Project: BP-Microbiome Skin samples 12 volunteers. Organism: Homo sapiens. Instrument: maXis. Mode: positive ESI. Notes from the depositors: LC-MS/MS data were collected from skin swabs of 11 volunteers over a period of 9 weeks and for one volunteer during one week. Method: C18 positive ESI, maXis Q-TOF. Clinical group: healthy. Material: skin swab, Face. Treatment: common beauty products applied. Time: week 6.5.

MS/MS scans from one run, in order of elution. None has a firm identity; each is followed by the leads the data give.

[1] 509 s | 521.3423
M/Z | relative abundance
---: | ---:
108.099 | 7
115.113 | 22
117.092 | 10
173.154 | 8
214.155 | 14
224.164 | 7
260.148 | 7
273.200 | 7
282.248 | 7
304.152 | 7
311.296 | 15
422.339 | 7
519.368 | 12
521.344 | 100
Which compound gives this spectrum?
Small ions: 117.092 C6H13O2+. Formula: undetermined. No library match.

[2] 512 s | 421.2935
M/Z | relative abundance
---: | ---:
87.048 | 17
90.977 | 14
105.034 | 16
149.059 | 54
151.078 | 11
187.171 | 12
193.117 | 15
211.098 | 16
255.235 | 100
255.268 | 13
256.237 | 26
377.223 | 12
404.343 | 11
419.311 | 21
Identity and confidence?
Ion formula probably C25H41O5+. This ion alone may not settle the call. Some main peaks are unassigned, so the spectrum may be mixed.

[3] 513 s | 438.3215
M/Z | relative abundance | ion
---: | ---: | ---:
105.033 | 7 | C7H5O+
149.060 | 73 | C9H9O2+
150.062 | 24 | 
151.066 | 10 | 
187.073 | 8 | 
191.089 | 8 | 
205.104 | 9 | 
241.219 | 9 | 
253.237 | 7 | 
255.072 | 7 | 
255.232 | 100 | C16H31O2+ loss of C9H13NO3
255.275 | 7 | 
256.234 | 19 | 
419.350 | 8 | 
Annotation?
Ion formula probably C25H44NO5+. A better scan would help confirm this. Confidence 0.72.

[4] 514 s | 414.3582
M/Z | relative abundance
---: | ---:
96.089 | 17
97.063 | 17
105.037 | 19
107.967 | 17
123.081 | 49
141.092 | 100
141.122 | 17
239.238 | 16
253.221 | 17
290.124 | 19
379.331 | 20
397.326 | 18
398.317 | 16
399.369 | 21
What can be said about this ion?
Ion formula probably C24H48NO4+.

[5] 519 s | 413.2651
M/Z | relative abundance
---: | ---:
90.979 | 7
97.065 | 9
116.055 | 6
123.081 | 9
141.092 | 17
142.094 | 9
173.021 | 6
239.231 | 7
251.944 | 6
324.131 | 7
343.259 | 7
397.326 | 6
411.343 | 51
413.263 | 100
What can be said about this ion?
Ion formula C24H38NaO4+; adduct and structure open. A better scan would help confirm this.

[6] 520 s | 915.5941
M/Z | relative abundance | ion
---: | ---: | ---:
151.107 | 20 | 
246.141 | 30 | 
259.190 | 21 | C14H27O4+
281.293 | 20 | 
327.270 | 25 | C23H35O+
337.859 | 25 | 
358.771 | 21 | 
384.283 | 24 | 
413.266 | 24 | 
469.290 | 100 | 
470.295 | 41 | 
471.279 | 21 | 
594.417 | 25 | 
733.547 | 22 | C49H74NaO3+ loss of C5H10O7
Annotation?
Likely formula C27H42O5 ([2M+Na]+, ion C54H84NaO10+). Class: Benzene and substituted derivatives. This ion alone may not settle the call. Confidence 0.82.

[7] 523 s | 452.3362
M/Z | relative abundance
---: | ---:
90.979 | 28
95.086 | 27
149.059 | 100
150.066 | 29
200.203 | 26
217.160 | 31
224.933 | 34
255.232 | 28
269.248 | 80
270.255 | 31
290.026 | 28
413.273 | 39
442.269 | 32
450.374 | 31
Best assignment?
Ion formula probably C26H46NO5+. Some main peaks are unassigned, so the spectrum may be mixed.

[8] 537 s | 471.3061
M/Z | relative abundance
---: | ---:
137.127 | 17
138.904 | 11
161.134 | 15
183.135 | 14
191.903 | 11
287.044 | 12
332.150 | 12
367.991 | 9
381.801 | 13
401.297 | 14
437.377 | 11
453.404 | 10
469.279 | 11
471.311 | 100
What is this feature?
Ion formula probably C27H44NaO5+. This ion alone may not settle the call.

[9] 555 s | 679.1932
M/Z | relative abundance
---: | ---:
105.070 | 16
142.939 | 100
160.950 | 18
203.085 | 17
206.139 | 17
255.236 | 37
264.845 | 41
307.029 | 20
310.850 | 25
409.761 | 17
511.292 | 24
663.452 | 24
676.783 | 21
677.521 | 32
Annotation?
Small ions: 105.070 C8H9+. Formula: undetermined. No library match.

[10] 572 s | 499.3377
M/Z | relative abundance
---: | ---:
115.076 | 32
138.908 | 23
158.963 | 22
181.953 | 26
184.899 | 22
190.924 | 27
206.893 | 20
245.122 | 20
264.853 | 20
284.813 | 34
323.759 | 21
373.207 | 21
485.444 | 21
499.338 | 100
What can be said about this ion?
Ion formula probably C29H48NaO5+. This ion alone may not settle the call. Some main peaks are unassigned, so the spectrum may be mixed.

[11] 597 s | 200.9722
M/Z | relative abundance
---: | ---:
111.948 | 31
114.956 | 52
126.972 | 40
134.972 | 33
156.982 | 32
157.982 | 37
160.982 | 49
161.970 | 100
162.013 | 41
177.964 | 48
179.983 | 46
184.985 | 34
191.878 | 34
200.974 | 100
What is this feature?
Mass differences fit CO2 to 156.982, C2H2O3 to 126.972. Formula: undetermined. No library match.
